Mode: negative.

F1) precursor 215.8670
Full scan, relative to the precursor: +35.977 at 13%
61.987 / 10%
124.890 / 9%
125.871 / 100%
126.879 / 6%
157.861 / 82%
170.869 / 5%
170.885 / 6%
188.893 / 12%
Reads as inorganic or metal-containing ion. Confidence 0.80. It comes off at 7.2 min. CE 30.

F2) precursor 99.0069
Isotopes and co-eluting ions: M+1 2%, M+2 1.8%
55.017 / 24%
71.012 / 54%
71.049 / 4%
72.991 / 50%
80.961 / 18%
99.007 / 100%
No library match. No formula scored well. Losses from the precursor: CO to 71.012, CO2 to 55.017. It comes off at 7.2 min. CE 30.

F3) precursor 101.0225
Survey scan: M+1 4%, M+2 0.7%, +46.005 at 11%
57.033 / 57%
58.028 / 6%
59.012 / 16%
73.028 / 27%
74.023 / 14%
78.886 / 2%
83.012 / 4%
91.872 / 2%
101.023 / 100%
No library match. No formula scored well. Losses from the precursor: CO to 73.028, C2H2O to 59.012, CO2 to 57.033. It comes off at 7.2 min. CE 30.

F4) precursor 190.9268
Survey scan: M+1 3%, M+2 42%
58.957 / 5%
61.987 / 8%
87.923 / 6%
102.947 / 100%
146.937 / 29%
Reads as inorganic or metal-containing ion. Confidence 0.80. It comes off at 7.2 min. CE 30.

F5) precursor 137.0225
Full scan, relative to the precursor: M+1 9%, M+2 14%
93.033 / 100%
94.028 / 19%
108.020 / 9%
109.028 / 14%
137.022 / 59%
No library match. No formula scored well. Losses from the precursor: CO to 109.028, CO2 to 93.033. It comes off at 7.2 min. CE 30.

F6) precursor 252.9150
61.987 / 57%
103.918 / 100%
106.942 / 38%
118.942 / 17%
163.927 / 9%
Reads as inorganic or metal-containing ion. Confidence 0.80. It comes off at 7.3 min. CE 30.

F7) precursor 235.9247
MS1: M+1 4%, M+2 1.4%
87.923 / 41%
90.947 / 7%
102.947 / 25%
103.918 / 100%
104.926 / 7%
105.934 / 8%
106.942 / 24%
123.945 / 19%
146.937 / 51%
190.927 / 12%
Reads as inorganic or metal-containing ion. Confidence 0.80. It comes off at 7.3 min. CE 30.

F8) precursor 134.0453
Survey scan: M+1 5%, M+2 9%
92.024 / 15%
107.034 / 18% C3H7O4- (HCN lost)
134.045 / 100% precursor
Composition C4H8NO4-; not identified further. A better scan would help confirm this. Confidence 0.92. It comes off at 7.3 min. CE 30.
Possible structures (probability): 2-amino-2,3,4-trihydroxybutanal, NC(O)(C=O)C(O)CO as [M-H]-: 4%; Lactamide, CC(O)C(N)=O as [M+HCOO]-: 3%; 4-Hydroxy-threonine, NC(C(=O)O)C(O)CO as [M-H]-: 3%; something else: 90%

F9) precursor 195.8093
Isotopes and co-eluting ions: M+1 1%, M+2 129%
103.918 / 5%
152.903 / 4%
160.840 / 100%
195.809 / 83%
Reads as inorganic or metal-containing ion. A better scan would help confirm this. Confidence 0.78. It comes off at 7.3 min. CE 30.

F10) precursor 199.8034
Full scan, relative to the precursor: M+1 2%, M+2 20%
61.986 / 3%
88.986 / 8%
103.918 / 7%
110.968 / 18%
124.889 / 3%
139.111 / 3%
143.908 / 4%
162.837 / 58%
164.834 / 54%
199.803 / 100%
Reads as inorganic or metal-containing ion. A better scan would help confirm this. Confidence 0.78. It comes off at 7.3 min. CE 30.

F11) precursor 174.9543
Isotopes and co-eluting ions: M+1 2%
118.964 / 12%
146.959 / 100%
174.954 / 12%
Likely calcium adduct ion: CaC3H3O6-. Confidence 0.89. It comes off at 7.3 min. CE 30.

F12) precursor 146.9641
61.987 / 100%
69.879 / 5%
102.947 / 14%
Reads as inorganic or metal-containing ion. A better scan would help confirm this. Confidence 0.78. The spectrum may be mixed. It comes off at 7.3 min. CE 30.

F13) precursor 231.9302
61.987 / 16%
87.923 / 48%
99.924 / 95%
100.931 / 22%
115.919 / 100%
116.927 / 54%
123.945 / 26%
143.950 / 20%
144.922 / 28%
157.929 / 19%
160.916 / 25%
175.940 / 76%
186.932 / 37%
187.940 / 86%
Reads as inorganic or metal-containing ion. Confidence 0.80. It comes off at 7.3 min. CE 30.

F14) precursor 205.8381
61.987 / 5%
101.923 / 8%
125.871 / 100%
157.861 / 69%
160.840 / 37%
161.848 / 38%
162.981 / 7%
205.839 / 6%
Reads as inorganic or metal-containing ion. Confidence 0.80. It comes off at 7.3 min. CE 30.

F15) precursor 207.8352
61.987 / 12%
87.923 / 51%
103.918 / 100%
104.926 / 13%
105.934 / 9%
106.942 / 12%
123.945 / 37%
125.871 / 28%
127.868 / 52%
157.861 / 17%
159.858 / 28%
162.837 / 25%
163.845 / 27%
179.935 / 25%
Reads as inorganic or metal-containing ion. Confidence 0.80. The spectrum may be mixed. It comes off at 7.3 min. CE 30.

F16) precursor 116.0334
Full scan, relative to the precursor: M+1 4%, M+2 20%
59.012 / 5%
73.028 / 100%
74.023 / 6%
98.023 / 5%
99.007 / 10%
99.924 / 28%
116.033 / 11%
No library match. No formula scored well. Losses from the precursor: NH3 to 99.007, HNCO to 73.028. It comes off at 7.3 min. CE 30.

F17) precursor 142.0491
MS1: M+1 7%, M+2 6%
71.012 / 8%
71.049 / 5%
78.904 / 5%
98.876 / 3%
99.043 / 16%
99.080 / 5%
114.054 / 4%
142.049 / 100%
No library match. No formula scored well. Losses from the precursor: CO to 114.054, HNCO to 99.043. It comes off at 7.3 min. CE 30.

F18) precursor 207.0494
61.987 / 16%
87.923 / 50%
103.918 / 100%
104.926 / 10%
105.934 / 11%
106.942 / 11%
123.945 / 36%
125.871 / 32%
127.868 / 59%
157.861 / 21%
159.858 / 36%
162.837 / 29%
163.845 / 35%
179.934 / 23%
Reads as inorganic or metal-containing ion. Confidence 0.80. The spectrum may be mixed. It comes off at 7.3 min. CE 30.

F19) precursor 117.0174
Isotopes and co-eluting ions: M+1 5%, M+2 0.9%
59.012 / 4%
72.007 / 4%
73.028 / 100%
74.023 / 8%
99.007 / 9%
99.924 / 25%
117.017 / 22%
Reads as inorganic or metal-containing ion. A better scan would help confirm this. Confidence 0.78. It comes off at 7.3 min. CE 30.

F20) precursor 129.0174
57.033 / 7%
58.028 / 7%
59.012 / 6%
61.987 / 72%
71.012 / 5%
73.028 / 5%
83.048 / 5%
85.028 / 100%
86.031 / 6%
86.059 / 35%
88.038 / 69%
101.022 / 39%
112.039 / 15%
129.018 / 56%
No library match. No formula scored well. Losses from the precursor: CO to 101.022, CO2 to 85.028. The spectrum may be mixed. It comes off at 7.3 min. CE 30.

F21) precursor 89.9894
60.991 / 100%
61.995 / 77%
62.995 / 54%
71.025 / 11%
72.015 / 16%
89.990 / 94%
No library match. No formula scored well. Losses from the precursor: CO to 61.995. The spectrum may be mixed. It comes off at 7.3 min. CE 30.

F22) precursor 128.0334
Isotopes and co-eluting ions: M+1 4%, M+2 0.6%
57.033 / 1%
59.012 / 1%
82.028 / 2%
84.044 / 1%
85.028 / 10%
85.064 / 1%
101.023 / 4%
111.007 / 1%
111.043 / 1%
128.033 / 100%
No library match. No formula scored well. Losses from the precursor: HCN to 101.023, HNCO to 85.028, CH2O2 to 82.028. It comes off at 7.3 min. CE 30.

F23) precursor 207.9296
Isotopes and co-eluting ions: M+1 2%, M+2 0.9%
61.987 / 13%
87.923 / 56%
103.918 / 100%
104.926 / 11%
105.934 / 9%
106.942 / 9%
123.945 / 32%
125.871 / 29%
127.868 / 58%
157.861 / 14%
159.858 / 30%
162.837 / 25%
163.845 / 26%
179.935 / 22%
Reads as inorganic or metal-containing ion. Confidence 0.80. It comes off at 7.3 min. CE 30.

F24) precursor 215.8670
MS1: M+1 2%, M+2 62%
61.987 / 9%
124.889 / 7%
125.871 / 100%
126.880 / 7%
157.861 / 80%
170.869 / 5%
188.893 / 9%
Reads as inorganic or metal-containing ion. Confidence 0.80. It comes off at 7.3 min. CE 30.

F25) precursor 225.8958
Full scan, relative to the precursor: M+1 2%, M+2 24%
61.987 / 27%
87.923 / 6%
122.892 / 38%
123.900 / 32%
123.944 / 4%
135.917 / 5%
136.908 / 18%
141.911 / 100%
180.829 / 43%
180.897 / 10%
Reads as inorganic or metal-containing ion. Confidence 0.80. It comes off at 7.3 min. CE 30.

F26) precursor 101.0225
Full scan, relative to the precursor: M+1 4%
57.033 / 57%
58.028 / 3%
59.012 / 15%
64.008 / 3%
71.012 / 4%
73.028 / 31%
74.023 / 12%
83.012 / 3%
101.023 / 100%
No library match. No formula scored well. Losses from the precursor: CO to 73.028, C2H2O to 59.012, CO2 to 57.033. It comes off at 7.3 min. CE 30.

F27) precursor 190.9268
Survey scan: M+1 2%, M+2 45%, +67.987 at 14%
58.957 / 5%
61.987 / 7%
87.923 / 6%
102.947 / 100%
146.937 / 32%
Reads as inorganic or metal-containing ion. Confidence 0.80. It comes off at 7.3 min. CE 30.

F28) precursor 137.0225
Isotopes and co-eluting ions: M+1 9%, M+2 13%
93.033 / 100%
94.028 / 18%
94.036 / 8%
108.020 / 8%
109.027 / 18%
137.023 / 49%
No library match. No formula scored well. Losses from the precursor: CO to 109.027, CO2 to 93.033. It comes off at 7.3 min. CE 30.

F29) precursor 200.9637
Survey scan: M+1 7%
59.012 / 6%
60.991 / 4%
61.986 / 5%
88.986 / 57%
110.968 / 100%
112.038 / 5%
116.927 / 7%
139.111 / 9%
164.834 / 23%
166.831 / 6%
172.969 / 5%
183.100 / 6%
Reads as inorganic or metal-containing ion. Confidence 0.80. It comes off at 7.4 min. CE 30.

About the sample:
Organism: Homo sapiens
This injection: method: negative mode, HSS T3 reversed phase; treatment: nicotinamide 10 mM for 6 h, then pyruvate deprivation; strain: RKO; genotype: wild type (negative control shRNA); time: 72 h pyruvate deprivation; material: colorectal cancer cells
Dataset: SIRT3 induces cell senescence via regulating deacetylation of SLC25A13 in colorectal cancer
